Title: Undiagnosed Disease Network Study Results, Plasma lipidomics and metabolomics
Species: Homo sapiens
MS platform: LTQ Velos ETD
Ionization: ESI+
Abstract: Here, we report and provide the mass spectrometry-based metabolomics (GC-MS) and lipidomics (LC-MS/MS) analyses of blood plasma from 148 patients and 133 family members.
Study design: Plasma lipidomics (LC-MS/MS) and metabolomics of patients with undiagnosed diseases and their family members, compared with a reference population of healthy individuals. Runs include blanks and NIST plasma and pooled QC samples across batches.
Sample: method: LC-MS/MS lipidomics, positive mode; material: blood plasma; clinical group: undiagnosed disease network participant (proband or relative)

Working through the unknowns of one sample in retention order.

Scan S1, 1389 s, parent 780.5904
361.2918=20%
420.3465=100% [C26H46NO3+]
420.9993=2%
639.6051=3%
762.6020=15%
Best ion formula, uncertain: C45H83NO7P+. A better scan would help confirm this.

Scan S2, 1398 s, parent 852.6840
184.0602=100% [C8H10NO4+]
590.5193=2%
669.7234=4%
792.6959=40%
793.6785=56%
Tentatively the lipid PC O-42:4 (C50H94NO7P, [M+H]+). A better scan would help confirm this.

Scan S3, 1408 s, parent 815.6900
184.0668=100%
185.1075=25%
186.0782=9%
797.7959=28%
Best ion formula, uncertain: C47H94N2O6P+. What was isolated is the M+2 isotope of that ion.

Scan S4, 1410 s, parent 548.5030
97.0645=8% [C6H9O+]
107.0492=100% [C7H7O+]
149.0600=73% [C9H9O2+]
163.1118=14% [C11H15O+]
167.0694=11% [C9H11O3+]
205.8306=6%
268.7477=5%
294.1695=5%
317.0313=5%
368.6663=5%
506.7480=6%
508.7370=6%
530.5285=10%
544.7433=5%
[M+NH4]+ of C35H62O3; probably Irganox 1076, CCCCCCCCCCCCCCCCCCOC(=O)CCc1cc(C(C)(C)C)c(O)c(C(C)(C)C)c1 or a near isomer. Class: Fatty Acyls.
Candidates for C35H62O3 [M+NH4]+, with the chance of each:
  0.79 Irganox 1076, CCCCCCCCCCCCCCCCCCOC(=O)CCc1cc(C(C)(C)C)c(O)c(C(C)(C)C)c1
  0.21 something else

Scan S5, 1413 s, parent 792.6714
252.2694=12% [C17H34N+]
264.2690=100% [C18H34N+]
282.2798=12% [C18H36NO+]
612.6100=3%
614.6246=5% [C42H80NO+]
630.6202=3%
Probably HexCer 42:2;O2, C48H91NO8, as [M+H-H2O]+.

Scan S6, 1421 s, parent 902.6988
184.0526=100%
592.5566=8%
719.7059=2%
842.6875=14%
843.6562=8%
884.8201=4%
Tentatively the lipid PC O-46:7 (C54H96NO7P, [M+H]+). A better scan would help confirm this.

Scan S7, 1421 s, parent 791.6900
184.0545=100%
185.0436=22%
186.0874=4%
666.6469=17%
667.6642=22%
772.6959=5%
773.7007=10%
Best ion formula, uncertain: C45H94N2O6P+. What was isolated is the M+2 isotope of that ion.

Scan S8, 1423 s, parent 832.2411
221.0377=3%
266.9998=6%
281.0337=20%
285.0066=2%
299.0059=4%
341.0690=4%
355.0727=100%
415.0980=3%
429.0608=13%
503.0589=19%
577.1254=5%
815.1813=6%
Likely siloxane background ion. A better scan would help confirm this.
